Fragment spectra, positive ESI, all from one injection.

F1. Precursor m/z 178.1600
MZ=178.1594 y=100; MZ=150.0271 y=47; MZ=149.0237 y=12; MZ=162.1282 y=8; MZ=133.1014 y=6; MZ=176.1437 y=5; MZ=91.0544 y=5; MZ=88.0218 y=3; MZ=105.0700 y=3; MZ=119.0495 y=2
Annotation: The ion is C12H20N+. Eluted at 542 s.

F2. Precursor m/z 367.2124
MZ=217.1227 y=100 ann=C14H17O2+ loss of C6H14O4; MZ=161.0600 y=55 ann=C10H9O2+; MZ=251.0470 y=30; MZ=261.1487 y=5 ann=C16H21O3+ loss of C4H10O3
Annotation: C20H31O6+; most likely C20H30O6 as [M+H]+. No structure assigned. Eluted at 544 s.

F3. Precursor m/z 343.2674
MZ=343.2675 y=100 ann=C20H39O2S+ (precursor); MZ=81.0702 y=12 ann=C6H9+; MZ=83.0858 y=12 ann=C6H11+; MZ=95.0857 y=11 ann=C7H11+; MZ=97.1014 y=11 ann=C7H13+; MZ=109.1013 y=9 ann=C8H13+; MZ=133.1014 y=8 ann=C10H13+; MZ=119.0857 y=6 ann=C9H11+; MZ=121.1013 y=6 ann=C9H13+; MZ=107.0858 y=6 ann=C8H11+
Annotation: Tentative composition C20H39O2S+. Eluted at 547 s.

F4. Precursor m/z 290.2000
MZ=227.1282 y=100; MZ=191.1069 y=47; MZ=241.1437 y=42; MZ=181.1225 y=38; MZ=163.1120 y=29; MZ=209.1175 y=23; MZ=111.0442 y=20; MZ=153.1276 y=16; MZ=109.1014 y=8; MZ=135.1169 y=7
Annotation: Small ions: 153.1276 C10H17O+, 109.1014 C8H13+. Eluted at 548 s.

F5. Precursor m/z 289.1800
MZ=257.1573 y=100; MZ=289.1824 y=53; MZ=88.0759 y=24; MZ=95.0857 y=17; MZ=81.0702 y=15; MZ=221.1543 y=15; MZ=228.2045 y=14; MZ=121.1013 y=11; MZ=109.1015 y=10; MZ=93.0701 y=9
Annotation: Small ions: 121.1013 C9H13+, 109.1015 C8H13+, 95.0857 C7H11+, 93.0701 C7H9+, 88.0759 C4H10NO+, 81.0702 C6H9+. Eluted at 548 s.

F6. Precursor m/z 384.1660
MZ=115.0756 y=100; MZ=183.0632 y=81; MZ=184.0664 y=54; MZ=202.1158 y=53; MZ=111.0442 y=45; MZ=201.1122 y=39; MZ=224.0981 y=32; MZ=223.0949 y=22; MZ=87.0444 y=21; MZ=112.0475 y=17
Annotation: Small ions: 115.0756 C6H11O2+, 111.0442 C6H7O2+, 87.0444 C4H7O2+. Eluted at 549 s.

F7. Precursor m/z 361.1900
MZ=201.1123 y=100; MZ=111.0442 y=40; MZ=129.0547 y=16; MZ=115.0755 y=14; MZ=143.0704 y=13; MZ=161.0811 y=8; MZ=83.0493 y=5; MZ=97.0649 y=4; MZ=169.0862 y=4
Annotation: Small ions: 161.0811 C7H13O4+, 143.0704 C7H11O3+, 129.0547 C6H9O3+, 115.0755 C6H11O2+, 111.0442 C6H7O2+, 83.0493 C5H7O+. Eluted at 551 s.

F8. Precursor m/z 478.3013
MZ=215.1281 y=100 ann=C11H19O4+; MZ=362.3271 y=68 ann=C20H44NO4+ loss of C3O5; MZ=120.1021 y=63; MZ=273.1697 y=35 ann=C14H25O5+; MZ=348.3117 y=32 ann=C19H42NO4+ loss of C4H2O5; MZ=87.0443 y=26 ann=C4H7O2+; MZ=318.3005 y=25 ann=C18H40NO3+ loss of C5H4O6; MZ=401.2196 y=20; MZ=201.1121 y=20 ann=C10H17O4+; MZ=99.0442 y=19 ann=C5H7O2+
Annotation: Tentative composition C23H44NO9+. Eluted at 551 s.

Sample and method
Source given for the study: environmental samples
Acquired on: Q Exactive
This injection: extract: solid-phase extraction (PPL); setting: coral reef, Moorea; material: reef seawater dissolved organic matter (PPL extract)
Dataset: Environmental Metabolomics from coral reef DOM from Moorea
